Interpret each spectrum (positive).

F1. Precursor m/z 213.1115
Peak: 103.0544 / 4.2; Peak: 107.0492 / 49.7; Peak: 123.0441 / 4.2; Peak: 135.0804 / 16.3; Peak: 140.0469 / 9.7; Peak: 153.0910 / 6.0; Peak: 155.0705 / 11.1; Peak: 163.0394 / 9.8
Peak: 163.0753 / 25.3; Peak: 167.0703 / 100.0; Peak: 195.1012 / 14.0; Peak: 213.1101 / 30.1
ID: [M+H]+ of C11H16O4; best candidate, uncertain: 4-(3-hydroxypropyl)-2,6-dimethoxyphenol, COc1cc(CCCO)cc(OC)c1O. Eluted at 1.9 min.
Ranked candidates for C11H16O4 [M+H]+: 0.66 4-(3-hydroxypropyl)-2,6-dimethoxyphenol, COc1cc(CCCO)cc(OC)c1O; 0.34 other
Peak formulas, by exact mass: 213.1101 precursor; 195.1012 C11H15O3+ (H2O lost); 167.0703 C9H11O3+ (C2H6O lost); 163.0753 C10H11O2+ (CH6O2 lost); 155.0705 C8H11O3+ (C3H6O lost); 153.0910 C9H13O2+ (C2H4O2 lost); 135.0804 C9H11O+ (C2H6O3 lost); 123.0441 C7H7O2+ (C4H10O2 lost); 107.0492 C7H7O+; 103.0544 C8H7+

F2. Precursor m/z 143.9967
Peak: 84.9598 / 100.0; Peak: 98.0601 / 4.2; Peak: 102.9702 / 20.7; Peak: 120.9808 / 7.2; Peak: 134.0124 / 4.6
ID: Reads as inorganic or metal-containing ion. Eluted at 1.6 min.

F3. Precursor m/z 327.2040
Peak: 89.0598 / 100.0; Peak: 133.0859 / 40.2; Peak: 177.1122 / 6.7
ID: By mass alone: 133.0859 C6H13O3+, 89.0598 C4H9O2+. Formula: undetermined. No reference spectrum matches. Eluted at 2.0 min.

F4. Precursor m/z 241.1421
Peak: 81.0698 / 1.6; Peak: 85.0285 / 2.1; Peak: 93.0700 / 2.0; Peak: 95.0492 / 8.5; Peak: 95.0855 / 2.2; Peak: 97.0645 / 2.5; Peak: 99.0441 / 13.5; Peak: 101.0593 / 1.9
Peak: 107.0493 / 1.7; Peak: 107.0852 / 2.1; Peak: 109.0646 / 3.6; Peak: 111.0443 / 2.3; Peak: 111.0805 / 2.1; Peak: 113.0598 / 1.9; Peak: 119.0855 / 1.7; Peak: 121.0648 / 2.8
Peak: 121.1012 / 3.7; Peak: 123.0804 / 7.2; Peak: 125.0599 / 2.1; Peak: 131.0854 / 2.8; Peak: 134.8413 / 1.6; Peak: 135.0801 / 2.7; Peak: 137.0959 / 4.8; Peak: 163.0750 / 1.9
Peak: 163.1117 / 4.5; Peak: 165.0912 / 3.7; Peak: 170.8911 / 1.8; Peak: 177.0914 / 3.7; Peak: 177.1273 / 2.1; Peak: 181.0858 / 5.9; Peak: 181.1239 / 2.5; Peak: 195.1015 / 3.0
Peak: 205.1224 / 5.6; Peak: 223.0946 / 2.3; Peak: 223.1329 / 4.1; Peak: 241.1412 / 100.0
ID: By mass alone: 165.0912 C10H13O2+, 163.1117 C11H15O+, 137.0959 C9H13O+, 135.0801 C9H11O+, 125.0599 C7H9O2+, 123.0804 C8H11O+, 121.1012 C9H13+, 121.0648 C8H9O+, 119.0855 C9H11+, 113.0598 C6H9O2+, 111.0805 C7H11O+, 111.0443 C6H7O2+, 109.0646 C7H9O+, 107.0852 C8H11+, 107.0493 C7H7O+, 101.0593 C5H9O2+, 99.0441 C5H7O2+, 97.0645 C6H9O+, 95.0855 C7H11+, 95.0492 C6H7O+, 93.0700 C7H9+, 85.0285 C4H5O2+, 81.0698 C6H9+. Formula: undetermined. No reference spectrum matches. Eluted at 2.2 min.

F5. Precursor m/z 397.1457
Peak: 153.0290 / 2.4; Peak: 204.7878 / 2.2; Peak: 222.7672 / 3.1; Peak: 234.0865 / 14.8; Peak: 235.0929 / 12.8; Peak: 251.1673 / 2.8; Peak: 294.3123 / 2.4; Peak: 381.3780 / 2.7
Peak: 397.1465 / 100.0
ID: Tentative composition C17H26NaO9+. A better scan would help confirm this. Eluted at 1.9 min.

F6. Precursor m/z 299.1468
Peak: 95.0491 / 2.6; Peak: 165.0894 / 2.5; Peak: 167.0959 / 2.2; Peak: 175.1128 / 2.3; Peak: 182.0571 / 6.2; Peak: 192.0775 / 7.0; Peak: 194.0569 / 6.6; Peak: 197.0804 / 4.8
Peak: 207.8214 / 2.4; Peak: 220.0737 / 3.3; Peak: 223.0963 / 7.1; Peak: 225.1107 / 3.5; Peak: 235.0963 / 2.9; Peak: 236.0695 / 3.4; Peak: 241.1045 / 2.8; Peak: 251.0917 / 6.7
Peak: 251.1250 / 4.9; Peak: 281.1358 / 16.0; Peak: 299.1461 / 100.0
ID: The ion is C13H24NaO6+. A better scan would help confirm this. Eluted at 2.0 min.

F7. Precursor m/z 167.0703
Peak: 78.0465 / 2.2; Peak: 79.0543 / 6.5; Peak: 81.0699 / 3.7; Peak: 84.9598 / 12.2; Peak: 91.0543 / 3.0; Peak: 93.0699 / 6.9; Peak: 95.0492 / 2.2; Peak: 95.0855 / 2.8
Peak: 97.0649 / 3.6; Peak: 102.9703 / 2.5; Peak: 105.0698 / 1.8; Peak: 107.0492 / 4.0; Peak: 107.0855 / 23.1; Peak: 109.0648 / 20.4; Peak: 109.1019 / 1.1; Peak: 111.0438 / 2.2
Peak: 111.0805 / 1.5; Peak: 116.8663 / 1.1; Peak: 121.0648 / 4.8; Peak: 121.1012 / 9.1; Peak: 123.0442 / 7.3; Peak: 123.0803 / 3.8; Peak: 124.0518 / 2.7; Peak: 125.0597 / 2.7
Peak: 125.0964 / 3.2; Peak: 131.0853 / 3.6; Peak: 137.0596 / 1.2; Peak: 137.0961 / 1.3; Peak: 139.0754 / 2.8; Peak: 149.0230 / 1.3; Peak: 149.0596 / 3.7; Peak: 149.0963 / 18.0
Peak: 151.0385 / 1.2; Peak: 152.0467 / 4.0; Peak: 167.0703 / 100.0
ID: C9H11O3+; most likely C9H10O3 as [M+H]+. No structure assigned. Eluted at 1.9 min.
Peak formulas, by exact mass: 167.0703 precursor; 152.0467 C8H8O3+•; 151.0385 C8H7O3+ (CH4 lost); 149.0596 C9H9O2+ (H2O lost); 139.0754 C8H11O2+ (CO lost); 137.0596 C8H9O2+ (CH2O lost); 125.0597 C7H9O2+ (C2H2O lost); 124.0518 C7H8O2+•; 123.0803 C8H11O+ (CO2 lost); 123.0442 C7H7O2+ (C2H4O lost); 121.0648 C8H9O+ (CH2O2 lost); 111.0805 C7H11O+ (C2O2 lost); 111.0438 C6H7O2+ (C3H4O lost); 109.0648 C7H9O+ (C2H2O2 lost); 107.0492 C7H7O+ (C2H4O2 lost); 105.0698 C8H9+ (CH2O3 lost); 97.0649 C6H9O+ (C3H2O2 lost); 95.0855 C7H11+ (C2O3 lost); 95.0492 C6H7O+ (C3H4O2 lost); 93.0699 C7H9+ (C2H2O3 lost); 91.0543 C7H7+ (C2H4O3 lost); 81.0699 C6H9+ (C3H2O3 lost); 79.0543 C6H7+ (C3H4O3 lost)

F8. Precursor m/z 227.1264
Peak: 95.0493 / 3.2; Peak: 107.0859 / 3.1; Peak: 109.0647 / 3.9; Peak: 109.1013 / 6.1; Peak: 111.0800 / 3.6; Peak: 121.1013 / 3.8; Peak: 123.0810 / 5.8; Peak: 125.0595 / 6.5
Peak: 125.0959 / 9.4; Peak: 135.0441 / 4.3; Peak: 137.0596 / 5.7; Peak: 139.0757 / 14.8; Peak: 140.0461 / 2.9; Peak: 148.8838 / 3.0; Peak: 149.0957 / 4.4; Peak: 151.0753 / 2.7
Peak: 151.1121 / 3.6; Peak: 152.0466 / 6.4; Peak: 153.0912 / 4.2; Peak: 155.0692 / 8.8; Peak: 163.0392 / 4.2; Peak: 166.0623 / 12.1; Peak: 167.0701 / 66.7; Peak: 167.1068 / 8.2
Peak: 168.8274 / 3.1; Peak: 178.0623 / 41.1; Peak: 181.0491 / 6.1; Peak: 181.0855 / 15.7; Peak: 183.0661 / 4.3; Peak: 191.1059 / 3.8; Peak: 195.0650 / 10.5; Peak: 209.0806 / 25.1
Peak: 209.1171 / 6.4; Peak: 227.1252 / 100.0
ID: Neutral losses: C2H6O to 181.0855. By mass alone: 167.1068 C10H15O2+, 153.0912 C9H13O2+, 151.1121 C10H15O+, 149.0957 C10H13O+, 139.0757 C8H11O2+, 125.0959 C8H13O+, 125.0595 C7H9O2+, 123.0810 C8H11O+, 121.1013 C9H13+, 111.0800 C7H11O+, 109.1013 C8H13+, 109.0647 C7H9O+. Formula: undetermined. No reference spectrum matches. Eluted at 1.9 min.

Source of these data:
Organism listed for the study: Homo sapiens
Instrument: Q Exactive
Material: surface swab
Setting: house
Extract: ethanol
Title: Homechem LCMS data
